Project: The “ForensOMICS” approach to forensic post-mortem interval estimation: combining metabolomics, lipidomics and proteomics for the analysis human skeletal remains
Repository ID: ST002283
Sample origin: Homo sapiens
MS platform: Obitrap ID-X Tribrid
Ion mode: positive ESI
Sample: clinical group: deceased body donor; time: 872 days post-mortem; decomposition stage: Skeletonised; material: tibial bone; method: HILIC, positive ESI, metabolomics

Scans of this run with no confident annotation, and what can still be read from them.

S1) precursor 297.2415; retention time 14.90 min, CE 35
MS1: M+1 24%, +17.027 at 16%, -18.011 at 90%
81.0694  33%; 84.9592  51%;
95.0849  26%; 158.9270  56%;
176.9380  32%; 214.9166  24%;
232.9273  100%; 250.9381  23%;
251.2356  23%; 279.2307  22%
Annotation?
Likely inorganic or metal-containing ion.

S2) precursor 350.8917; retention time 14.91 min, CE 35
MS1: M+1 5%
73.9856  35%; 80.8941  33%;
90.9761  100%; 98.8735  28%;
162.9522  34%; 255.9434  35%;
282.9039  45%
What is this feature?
Likely inorganic or metal-containing ion.

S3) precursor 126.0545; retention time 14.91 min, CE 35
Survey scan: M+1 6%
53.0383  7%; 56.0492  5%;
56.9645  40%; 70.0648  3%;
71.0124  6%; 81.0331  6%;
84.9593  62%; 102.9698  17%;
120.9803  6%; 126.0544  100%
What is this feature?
Ion formula C6H8NO2+; adduct and structure open. Some main peaks are unassigned, so the spectrum may be mixed.

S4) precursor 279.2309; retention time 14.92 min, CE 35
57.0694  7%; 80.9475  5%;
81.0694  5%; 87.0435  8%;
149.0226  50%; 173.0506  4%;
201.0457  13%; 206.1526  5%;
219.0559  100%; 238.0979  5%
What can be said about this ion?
Ion formula C18H31O2+; adduct and structure open. This scan alone may not settle the call. The spectrum may be mixed.

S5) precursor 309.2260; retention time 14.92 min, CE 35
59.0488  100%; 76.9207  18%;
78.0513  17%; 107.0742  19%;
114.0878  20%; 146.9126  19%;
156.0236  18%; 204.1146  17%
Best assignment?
Tentatively PPG (5), CC(O)COC(C)COC(C)COC(C)COC(C)CO (C15H32O6, [M+H]+).

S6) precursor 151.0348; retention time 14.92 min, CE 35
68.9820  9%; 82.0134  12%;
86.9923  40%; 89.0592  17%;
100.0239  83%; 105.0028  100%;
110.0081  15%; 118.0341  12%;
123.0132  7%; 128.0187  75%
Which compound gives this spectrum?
Reads as magnesium adduct ion (MgC5H7N2O2+). The spectrum may be mixed.

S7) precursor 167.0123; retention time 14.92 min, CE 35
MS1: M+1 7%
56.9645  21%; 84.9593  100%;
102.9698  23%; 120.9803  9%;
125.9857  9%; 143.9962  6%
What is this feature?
Likely inorganic or metal-containing ion.

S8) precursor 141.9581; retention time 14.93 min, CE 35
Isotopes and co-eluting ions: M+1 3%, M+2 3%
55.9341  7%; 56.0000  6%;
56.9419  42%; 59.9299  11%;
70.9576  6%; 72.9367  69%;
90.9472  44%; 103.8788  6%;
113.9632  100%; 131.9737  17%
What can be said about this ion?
Likely inorganic or metal-containing ion.

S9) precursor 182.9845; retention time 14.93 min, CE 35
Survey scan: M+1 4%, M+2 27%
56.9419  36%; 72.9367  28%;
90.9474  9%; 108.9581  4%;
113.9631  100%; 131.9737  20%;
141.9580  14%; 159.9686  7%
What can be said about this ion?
Likely inorganic or metal-containing ion.

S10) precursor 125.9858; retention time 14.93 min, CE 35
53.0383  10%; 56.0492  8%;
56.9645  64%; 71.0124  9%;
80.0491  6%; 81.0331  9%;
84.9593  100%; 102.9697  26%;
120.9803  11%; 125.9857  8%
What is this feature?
Reads as calcium adduct ion (CaC3H4NO2+). The spectrum may be mixed.

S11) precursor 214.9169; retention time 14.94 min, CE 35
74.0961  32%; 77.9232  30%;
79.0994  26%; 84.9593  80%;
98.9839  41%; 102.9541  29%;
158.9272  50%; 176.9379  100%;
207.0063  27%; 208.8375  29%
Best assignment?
Likely inorganic or metal-containing ion.

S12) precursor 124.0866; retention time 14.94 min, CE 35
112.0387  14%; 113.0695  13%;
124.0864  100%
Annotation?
Ion formula C6H10N3+; adduct and structure open. This scan alone may not settle the call. The spectrum may be mixed.

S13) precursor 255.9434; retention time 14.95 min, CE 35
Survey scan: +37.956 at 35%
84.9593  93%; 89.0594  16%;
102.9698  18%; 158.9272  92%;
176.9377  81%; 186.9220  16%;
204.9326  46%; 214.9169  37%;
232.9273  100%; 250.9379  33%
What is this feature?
Likely inorganic or metal-containing ion.

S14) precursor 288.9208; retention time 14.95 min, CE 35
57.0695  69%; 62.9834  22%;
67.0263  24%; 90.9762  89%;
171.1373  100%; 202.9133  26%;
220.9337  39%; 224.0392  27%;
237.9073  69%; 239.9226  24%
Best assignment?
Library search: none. Formula: undetermined.

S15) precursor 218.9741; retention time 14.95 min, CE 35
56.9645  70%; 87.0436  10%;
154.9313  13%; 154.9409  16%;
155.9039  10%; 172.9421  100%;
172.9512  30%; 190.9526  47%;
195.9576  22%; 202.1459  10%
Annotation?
Likely inorganic or metal-containing ion.

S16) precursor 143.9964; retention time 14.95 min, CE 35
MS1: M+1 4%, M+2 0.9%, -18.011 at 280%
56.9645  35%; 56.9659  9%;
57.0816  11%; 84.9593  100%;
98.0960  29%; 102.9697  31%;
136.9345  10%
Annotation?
Likely inorganic or metal-containing ion.

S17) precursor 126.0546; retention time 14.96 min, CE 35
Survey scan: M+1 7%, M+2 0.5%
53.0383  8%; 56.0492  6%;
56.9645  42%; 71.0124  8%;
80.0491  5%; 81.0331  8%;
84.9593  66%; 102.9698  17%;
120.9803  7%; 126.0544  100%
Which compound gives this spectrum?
Ion formula C6H8NO2+; adduct and structure open. Some main peaks are unassigned, so the spectrum may be mixed.

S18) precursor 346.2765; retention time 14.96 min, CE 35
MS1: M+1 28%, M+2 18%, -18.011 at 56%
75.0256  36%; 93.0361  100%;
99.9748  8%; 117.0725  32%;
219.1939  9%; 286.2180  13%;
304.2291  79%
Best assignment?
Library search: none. Formula candidates: C19H40NO2S+ 0.39. Neutral losses: C3H6 to 304.2291.

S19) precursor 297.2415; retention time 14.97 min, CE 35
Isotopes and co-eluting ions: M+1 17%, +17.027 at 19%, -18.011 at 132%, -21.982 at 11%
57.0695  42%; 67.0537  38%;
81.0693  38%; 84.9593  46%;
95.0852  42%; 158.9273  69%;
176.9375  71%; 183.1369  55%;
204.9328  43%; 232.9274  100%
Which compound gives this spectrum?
Likely inorganic or metal-containing ion.

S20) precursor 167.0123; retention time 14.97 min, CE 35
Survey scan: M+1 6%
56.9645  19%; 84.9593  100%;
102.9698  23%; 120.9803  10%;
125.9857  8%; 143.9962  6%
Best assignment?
Likely inorganic or metal-containing ion.

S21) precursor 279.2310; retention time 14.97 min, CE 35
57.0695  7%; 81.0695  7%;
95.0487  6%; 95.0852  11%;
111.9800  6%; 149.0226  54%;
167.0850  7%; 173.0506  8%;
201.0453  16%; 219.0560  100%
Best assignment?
Ion formula C18H31O2+; adduct and structure open. This scan alone may not settle the call. The spectrum may be mixed.

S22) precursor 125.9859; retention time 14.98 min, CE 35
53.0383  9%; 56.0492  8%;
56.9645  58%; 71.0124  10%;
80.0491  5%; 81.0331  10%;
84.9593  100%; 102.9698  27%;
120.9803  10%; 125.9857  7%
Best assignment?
Reads as calcium adduct ion (CaC3H4NO2+). The spectrum may be mixed.

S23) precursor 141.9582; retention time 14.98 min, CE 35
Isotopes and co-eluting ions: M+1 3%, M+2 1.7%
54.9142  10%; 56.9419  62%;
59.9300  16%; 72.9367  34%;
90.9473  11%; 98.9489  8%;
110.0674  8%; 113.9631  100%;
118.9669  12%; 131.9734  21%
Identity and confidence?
Likely inorganic or metal-containing ion.

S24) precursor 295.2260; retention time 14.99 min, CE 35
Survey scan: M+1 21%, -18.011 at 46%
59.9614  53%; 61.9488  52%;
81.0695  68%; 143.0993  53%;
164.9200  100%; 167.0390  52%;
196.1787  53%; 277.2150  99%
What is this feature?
Tentative composition C18H31O3+. Some main peaks are unassigned, so the spectrum may be mixed.

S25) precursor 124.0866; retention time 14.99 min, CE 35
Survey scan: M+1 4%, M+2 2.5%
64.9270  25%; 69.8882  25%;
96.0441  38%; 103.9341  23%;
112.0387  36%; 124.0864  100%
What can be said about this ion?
Tentative composition C6H10N3+.

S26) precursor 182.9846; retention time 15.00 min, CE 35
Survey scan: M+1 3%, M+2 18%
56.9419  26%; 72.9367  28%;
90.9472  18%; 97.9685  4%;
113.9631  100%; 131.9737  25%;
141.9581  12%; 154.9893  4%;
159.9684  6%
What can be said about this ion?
Likely inorganic or metal-containing ion.

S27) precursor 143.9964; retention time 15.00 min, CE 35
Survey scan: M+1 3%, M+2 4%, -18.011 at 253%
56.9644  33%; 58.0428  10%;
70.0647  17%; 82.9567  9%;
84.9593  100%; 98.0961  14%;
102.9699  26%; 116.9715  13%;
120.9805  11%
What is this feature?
Likely inorganic or metal-containing ion. This scan alone may not settle the call.

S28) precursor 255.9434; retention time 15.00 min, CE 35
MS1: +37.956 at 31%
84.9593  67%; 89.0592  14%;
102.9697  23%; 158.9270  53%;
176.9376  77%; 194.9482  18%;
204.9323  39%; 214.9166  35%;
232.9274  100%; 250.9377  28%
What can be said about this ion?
Likely inorganic or metal-containing ion.

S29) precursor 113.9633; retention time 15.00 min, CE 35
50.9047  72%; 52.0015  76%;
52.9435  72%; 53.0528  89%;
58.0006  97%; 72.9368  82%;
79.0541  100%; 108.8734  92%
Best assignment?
Reads as iron adduct ion (FeC2H4NO+). This scan alone may not settle the call. The spectrum may be mixed.

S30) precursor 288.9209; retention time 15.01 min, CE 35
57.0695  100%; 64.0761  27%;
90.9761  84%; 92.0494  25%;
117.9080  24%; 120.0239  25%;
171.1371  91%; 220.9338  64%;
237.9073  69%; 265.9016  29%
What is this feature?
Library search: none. Formula: undetermined.

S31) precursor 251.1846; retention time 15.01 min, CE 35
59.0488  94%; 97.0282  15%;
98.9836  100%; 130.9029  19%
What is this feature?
Ion formula C12H27O5+; adduct and structure open. This scan alone may not settle the call. The spectrum may be mixed.
